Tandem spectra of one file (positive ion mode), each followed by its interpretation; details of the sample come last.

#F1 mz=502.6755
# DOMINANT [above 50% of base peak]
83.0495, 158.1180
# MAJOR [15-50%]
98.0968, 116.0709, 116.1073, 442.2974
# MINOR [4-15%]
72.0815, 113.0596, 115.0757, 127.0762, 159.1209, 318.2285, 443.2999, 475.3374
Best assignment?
By mass alone: 158.1180 C8H16NO2+, 127.0762 C7H11O2+, 116.0709 C5H10NO2+, 115.0757 C6H11O2+, 98.0968 C6H12N+, 83.0495 C5H7O+, 72.0815 C4H10N+. tR 261 s.

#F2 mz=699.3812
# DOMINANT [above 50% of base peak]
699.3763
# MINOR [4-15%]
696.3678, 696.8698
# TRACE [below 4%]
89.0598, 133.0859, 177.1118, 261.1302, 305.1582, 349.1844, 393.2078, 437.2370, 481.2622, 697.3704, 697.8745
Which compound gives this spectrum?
By mass alone: 89.0598 C4H9O2+. Often a marker: 89.0598 (polyethylene glycol unit); isomers are possible. tR 236 s.

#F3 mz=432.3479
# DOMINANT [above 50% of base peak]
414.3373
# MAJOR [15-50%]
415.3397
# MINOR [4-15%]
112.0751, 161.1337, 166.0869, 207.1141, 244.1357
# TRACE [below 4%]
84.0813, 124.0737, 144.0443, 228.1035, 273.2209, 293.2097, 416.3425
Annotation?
Tentatively CC1CNC2C(C)C3C(CC4C5CCC6CC(O)CCC6(C)C5CCC43C)OC2(O)C1 or a related isomer (C27H45NO3, [M+H]+). Likely class: Steroids and steroid derivatives. Estimated probability 0.51. tR 270 s.
Possible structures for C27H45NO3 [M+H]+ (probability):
- CC1CNC2C(C)C3C(CC4C5CCC6CC(O)CCC6(C)C5CCC43C)OC2(O)C1 (35%)
- CC1CNC2(CC1O)OC1CC3C4CCC5CC(O)CCC5(C)C4CCC3(C)C1C2C (6%)
- Peimine, CC1CCC2N(C1)CC1C3CC4C(CC(O)C5CC(O)CCC54C)C3CCC1C2(C)O (3%)
- none of these (56%)
Peaks:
- 414.3373 C27H44NO2+
- 166.0869 C9H12NO2+
- 161.1337 C12H17+
- 112.0751 C6H10NO+

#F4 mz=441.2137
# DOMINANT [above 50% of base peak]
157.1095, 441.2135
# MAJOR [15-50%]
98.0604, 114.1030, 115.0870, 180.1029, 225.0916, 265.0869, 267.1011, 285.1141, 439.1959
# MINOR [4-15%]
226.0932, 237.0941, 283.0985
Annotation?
Best ion formula, uncertain: C23H29N4O5+. A better scan would help confirm this. Estimated probability 0.74. tR 203 s.
Peaks:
- 441.2135 C23H29N4O5+ precursor
- 285.1141 C17H17O4+
- 283.0985 C17H15O4+
- 265.0869 C17H13O3+
- 225.0916 C15H13O2+
- 180.1029 C10H14NO2+
- 157.1095 C6H13N4O+
- 115.0870 C5H11N2O+
- 114.1030 C5H12N3+
- 98.0604 C5H8NO+

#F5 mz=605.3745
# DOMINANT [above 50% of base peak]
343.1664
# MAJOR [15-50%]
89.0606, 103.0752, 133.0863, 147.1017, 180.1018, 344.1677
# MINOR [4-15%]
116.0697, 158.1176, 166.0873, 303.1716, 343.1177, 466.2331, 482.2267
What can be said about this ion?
Ion formula C27H57O14+; adduct and structure open. A better scan would help confirm this. tR 219 s.

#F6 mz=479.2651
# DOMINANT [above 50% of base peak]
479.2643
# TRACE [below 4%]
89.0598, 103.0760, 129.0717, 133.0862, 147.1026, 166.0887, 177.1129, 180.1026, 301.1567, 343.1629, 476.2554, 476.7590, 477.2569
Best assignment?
Best ion formula, uncertain: C26H39O8+. A better scan would help confirm this. tR 242 s.

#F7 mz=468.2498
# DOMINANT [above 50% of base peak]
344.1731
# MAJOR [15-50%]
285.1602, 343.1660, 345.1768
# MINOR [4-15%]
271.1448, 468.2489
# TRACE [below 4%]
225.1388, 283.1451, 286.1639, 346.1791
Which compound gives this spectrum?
Best ion formula, uncertain: C26H34N3O5+. A better scan would help confirm this. Estimated probability 0.75. tR 227 s.
Peaks:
- 468.2489 C26H34N3O5+ precursor
- 344.1731 C19H24N2O4+•
- 343.1660 C19H23N2O4+
- 285.1602 C17H21N2O2+
- 271.1448 C16H19N2O2+

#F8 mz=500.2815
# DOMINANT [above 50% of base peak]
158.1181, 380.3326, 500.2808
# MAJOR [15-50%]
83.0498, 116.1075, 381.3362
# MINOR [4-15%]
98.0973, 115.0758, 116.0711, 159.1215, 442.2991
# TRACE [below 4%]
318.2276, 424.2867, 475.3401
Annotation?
Best ion formula, uncertain: C27H43NNaO4S+. A better scan would help confirm this. Estimated probability 0.69. tR 265 s.
Peaks:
- 500.2808 C27H43NNaO4S+ precursor
- 158.1181 C8H16NO2+
- 116.1075 C6H14NO+
- 116.0711 C5H10NO2+
- 115.0758 C6H11O2+
- 98.0973 C6H12N+
- 83.0498 C5H7O+

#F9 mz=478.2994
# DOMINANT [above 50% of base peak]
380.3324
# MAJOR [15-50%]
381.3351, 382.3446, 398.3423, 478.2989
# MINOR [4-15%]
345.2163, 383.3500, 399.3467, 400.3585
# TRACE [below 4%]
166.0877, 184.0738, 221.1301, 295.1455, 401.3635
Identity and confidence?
Best ion formula, uncertain: C27H44NO4S+. Likely class: Steroids and steroid derivatives. Estimated probability 0.63. tR 266 s.
Peaks:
- 478.2989 C27H44NO4S+ precursor
- 398.3423 C27H44NO+
- 380.3324 C27H42N+

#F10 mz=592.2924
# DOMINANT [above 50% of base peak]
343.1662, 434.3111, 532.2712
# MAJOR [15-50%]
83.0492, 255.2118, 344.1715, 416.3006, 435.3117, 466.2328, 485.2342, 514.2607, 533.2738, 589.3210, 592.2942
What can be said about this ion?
Likely formula C29H47NO8S ([M+Na]+, ion C29H47NNaO8S+). A better scan would help confirm this. Estimated probability 0.77. tR 255 s.
Peaks:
- 592.2942 C29H47NNaO8S+ precursor
- 532.2712 C27H43NNaO6S+
- 255.2118 C19H27+
- 83.0492 C5H7O+

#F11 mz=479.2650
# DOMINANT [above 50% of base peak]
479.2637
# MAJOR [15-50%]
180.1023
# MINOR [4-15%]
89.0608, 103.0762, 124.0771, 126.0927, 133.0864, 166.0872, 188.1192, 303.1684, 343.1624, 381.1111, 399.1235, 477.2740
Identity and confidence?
By mass alone: 133.0864 C6H13O3+, 103.0762 C5H11O2+, 89.0608 C4H9O2+. Often a marker: 133.0864 (polyethylene glycol unit), 89.0608 (polyethylene glycol unit); isomers are possible. tR 244 s.

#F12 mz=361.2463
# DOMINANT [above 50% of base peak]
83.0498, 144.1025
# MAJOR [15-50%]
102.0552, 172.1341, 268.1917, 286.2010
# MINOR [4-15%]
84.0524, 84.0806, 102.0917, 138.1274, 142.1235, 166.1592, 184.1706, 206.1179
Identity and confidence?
By mass alone: 172.1341 C9H18NO2+, 166.1592 C11H20N+, 144.1025 C7H14NO2+, 142.1235 C8H16NO+, 138.1274 C9H16N+, 102.0917 C5H12NO+, 102.0552 C4H8NO2+, 84.0806 C5H10N+, 83.0498 C5H7O+. tR 211 s.

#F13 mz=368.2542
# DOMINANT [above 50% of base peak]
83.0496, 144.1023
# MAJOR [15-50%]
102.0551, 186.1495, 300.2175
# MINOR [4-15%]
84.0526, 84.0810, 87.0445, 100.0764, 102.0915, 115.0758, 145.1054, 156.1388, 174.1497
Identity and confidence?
Tentative formulas, best first: C19H34N3O4+ (score 0.27, explains 90%). By mass alone: 174.1497 C9H20NO2+, 156.1388 C9H18NO+, 115.0758 C6H11O2+, 102.0551 C4H8NO2+, 100.0764 C5H10NO+, 87.0445 C4H7O2+, 84.0810 C5H10N+, 83.0496 C5H7O+. tR 210 s.

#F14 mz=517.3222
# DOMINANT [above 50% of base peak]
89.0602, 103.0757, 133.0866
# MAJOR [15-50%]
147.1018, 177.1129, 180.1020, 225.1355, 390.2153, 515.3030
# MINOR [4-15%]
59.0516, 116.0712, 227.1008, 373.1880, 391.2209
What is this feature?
By mass alone: 133.0866 C6H13O3+, 116.0712 C5H10NO2+, 103.0757 C5H11O2+, 89.0602 C4H9O2+. Often a marker: 133.0866 (polyethylene glycol unit), 89.0602 (polyethylene glycol unit); isomers are possible. tR 209 s.

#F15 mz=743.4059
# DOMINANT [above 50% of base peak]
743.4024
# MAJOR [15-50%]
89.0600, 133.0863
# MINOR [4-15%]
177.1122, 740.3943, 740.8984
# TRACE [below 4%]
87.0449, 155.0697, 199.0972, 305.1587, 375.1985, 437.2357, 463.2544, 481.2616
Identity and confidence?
By mass alone: 133.0863 C6H13O3+, 89.0600 C4H9O2+, 87.0449 C4H7O2+. Often a marker: 133.0863 (polyethylene glycol unit), 89.0600 (polyethylene glycol unit); isomers are possible. tR 243 s.

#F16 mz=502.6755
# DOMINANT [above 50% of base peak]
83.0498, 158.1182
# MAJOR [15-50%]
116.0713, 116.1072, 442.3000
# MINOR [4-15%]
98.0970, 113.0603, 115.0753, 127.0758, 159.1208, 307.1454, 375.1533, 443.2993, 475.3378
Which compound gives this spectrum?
By mass alone: 158.1182 C8H16NO2+, 127.0758 C7H11O2+, 116.0713 C5H10NO2+, 113.0603 C6H9O2+, 98.0970 C6H12N+, 83.0498 C5H7O+. tR 254 s.

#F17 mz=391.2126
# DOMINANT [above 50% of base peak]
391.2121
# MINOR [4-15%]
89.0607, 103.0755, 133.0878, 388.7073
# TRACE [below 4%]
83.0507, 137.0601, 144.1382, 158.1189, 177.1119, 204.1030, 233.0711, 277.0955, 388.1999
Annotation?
By mass alone: 158.1189 C8H16NO2+, 89.0607 C4H9O2+. Often a marker: 89.0607 (polyethylene glycol unit); isomers are possible. tR 230 s.

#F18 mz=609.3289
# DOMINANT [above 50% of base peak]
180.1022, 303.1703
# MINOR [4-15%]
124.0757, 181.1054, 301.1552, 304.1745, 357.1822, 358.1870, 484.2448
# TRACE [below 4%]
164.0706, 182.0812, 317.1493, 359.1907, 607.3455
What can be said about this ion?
Likely formula C33H44N4O7 ([M+H]+, ion C33H45N4O7+). Likely class: Tetrapyrroles and derivatives. Estimated probability 0.86. tR 263 s.
Possible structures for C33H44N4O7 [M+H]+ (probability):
- CCC1=C(C)C(Cc2[nH]c(Cc3[nH]c(CC4NC(=O)C(C)=C4CCO)c(C)c3CCC(=O)O)c(CCC(=O)O)c2C)NC1=O (30%)
- CC=C1C(=O)NC(Cc2[nH]c(Cc3[nH]c(=CC4NC(=O)C(C)C4CC)c(=CO)c3CCC(=O)O)c(CCC(=O)O)c2C)C1C (4%)
- CCC1C(=O)NC(Cc2[nH]c(Cc3[nH]c(C=C4NC(=O)C(C)C4CC)c(C)c3CCC(=O)O)c(CCC(=O)O)c2C)C1=CO (4%)
- none of these (62%)
Peaks:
- 484.2448 C26H34N3O6+
- 358.1870 C17H28NO7+
- 357.1822 C20H25N2O4+
- 303.1703 C17H23N2O3+
- 301.1552 C17H21N2O3+
- 180.1022 C10H14NO2+
- 124.0757 C7H10NO+

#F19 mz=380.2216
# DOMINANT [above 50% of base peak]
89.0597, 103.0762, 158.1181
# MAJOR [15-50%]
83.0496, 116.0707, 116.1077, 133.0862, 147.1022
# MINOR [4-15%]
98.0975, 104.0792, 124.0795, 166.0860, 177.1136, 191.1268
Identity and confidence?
Tentative formulas, best first: C16H34N3O5S+ (score 0.09, explains 83%). By mass alone: 158.1181 C8H16NO2+, 147.1022 C7H15O3+, 116.1077 C6H14NO+, 116.0707 C5H10NO2+, 103.0762 C5H11O2+, 98.0975 C6H12N+, 89.0597 C4H9O2+, 83.0496 C5H7O+. Often a marker: 89.0597 (polyethylene glycol unit); isomers are possible. tR 231 s.

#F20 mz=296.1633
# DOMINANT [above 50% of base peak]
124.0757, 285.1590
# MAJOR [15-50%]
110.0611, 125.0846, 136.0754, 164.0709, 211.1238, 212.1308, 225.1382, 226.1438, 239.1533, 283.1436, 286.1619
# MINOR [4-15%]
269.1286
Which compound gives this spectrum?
By mass alone: 110.0611 C6H8NO+. tR 247 s.

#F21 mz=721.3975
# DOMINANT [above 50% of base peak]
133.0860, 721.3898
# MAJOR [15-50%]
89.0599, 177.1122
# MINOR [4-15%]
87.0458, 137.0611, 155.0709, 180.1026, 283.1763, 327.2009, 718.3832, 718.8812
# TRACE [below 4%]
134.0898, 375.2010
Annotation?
By mass alone: 155.0709 C8H11O3+, 89.0599 C4H9O2+. Often a marker: 89.0599 (polyethylene glycol unit); isomers are possible. tR 241 s.

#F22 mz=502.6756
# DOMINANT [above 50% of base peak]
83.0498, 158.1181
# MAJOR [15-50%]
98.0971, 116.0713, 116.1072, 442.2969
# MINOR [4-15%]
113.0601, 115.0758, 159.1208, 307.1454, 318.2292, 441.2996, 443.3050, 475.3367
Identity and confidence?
By mass alone: 158.1181 C8H16NO2+, 116.0713 C5H10NO2+, 115.0758 C6H11O2+, 98.0971 C6H12N+, 83.0498 C5H7O+. tR 255 s.

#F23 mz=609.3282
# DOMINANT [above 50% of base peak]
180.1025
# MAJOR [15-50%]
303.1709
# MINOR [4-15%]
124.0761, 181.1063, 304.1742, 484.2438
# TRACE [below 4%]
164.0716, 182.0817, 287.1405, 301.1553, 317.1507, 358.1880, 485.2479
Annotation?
Likely formula C33H44N4O7 ([M+H]+, ion C33H45N4O7+). Likely class: Tetrapyrroles and derivatives. Estimated probability 0.87. tR 265 s.
Possible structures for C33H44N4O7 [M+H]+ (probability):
- CCC1=C(C)C(Cc2[nH]c(Cc3[nH]c(CC4NC(=O)C(C)=C4CCO)c(C)c3CCC(=O)O)c(CCC(=O)O)c2C)NC1=O (30%)
- CC=C1C(=O)NC(Cc2[nH]c(Cc3[nH]c(=CC4NC(=O)C(C)C4CC)c(=CO)c3CCC(=O)O)c(CCC(=O)O)c2C)C1C (4%)
- CCC1C(=O)NC(Cc2[nH]c(Cc3[nH]c(C=C4NC(=O)C(C)C4CC)c(C)c3CCC(=O)O)c(CCC(=O)O)c2C)C1=CO (4%)
- none of these (62%)
Peaks:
- 484.2438 C26H34N3O6+
- 303.1709 C17H23N2O3+
- 180.1025 C10H14NO2+
- 124.0761 C7H10NO+

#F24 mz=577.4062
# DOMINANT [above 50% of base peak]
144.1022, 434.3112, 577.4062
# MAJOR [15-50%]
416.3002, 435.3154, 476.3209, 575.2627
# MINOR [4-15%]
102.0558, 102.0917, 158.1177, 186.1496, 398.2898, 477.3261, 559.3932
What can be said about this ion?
By mass alone: 102.0917 C5H12NO+, 102.0558 C4H8NO2+. tR 210 s.

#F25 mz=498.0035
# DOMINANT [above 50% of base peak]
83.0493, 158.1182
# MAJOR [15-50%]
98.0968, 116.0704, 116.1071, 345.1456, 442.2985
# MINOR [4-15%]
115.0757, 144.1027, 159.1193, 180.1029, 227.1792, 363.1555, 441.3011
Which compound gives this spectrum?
By mass alone: 158.1182 C8H16NO2+, 144.1027 C7H14NO2+, 116.0704 C5H10NO2+, 115.0757 C6H11O2+, 98.0968 C6H12N+. tR 258 s.

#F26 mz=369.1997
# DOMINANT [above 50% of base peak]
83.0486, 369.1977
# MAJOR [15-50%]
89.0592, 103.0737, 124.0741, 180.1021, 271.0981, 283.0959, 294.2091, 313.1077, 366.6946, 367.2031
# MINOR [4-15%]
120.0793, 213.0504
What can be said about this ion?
By mass alone: 89.0592 C4H9O2+. Often a marker: 89.0592 (polyethylene glycol unit); isomers are possible. tR 228 s.

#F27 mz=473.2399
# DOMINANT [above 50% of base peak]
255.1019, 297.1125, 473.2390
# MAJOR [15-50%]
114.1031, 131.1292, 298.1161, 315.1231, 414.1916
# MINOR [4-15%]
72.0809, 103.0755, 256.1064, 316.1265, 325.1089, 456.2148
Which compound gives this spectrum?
Tentative formulas, best first: C24H33N4O6+ (score 0.71, explains 96%). Top candidate: [M+H]+ of C24H32N4O6. Under C24H33N4O6+: fragments: 456.2148 C24H30N3O6+, 414.1916 C23H28NO6+, 325.1089 C19H17O5+, 315.1231 C18H19O5+, 297.1125 C18H17O4+, 255.1019 C16H15O3+, 131.1292 C5H15N4+, 114.1031 C5H12N3+, 103.0755 C5H11O2+, 72.0809 C4H10N+. Precursor loses NH3 to 456.2148. tR 201 s.

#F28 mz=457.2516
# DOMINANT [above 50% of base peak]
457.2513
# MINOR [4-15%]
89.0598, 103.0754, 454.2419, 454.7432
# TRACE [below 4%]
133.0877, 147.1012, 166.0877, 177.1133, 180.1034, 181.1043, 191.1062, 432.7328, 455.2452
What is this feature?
By mass alone: 89.0598 C4H9O2+. Often a marker: 89.0598 (polyethylene glycol unit); isomers are possible. tR 240 s.

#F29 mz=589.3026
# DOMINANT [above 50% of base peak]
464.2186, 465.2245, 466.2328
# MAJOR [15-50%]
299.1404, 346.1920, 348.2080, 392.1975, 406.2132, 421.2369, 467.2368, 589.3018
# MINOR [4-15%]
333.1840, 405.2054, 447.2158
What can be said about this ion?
Likely formula C33H40N4O6 ([M+H]+, ion C33H41N4O6+). Estimated probability 0.87. tR 276 s.
Possible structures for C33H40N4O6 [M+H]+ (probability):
- CC=C1C(=CC2=NC(=Cc3[nH]c(CC4NC(=O)C(CC)=C4C)c(C)c3CCC(=O)O)C(CCC(=O)O)=C2C)NC(=O)C1C (in silico) (13%)
- none of these (87%)
Peaks:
- 589.3018 C33H41N4O6+ precursor
- 466.2328 C26H32N3O5+
- 465.2245 C26H31N3O5+•
- 464.2186 C26H30N3O5+
- 406.2132 C24H28N3O3+
- 392.1975 C23H26N3O3+
- 348.2080 C22H26N3O+
- 346.1920 C22H24N3O+
- 299.1404 C17H19N2O3+

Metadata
Sample origin: Homo sapiens
Acquired on: maXis
Preparation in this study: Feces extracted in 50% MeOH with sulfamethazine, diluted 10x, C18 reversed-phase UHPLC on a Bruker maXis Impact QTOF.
Sample metadata: extract: 50% methanol; clinical group: HIV infection with opioid and methamphetamine addiction; material: feces; method: C18 RP-UHPLC, Bruker maXis Impact; treatment: no buffer
Study: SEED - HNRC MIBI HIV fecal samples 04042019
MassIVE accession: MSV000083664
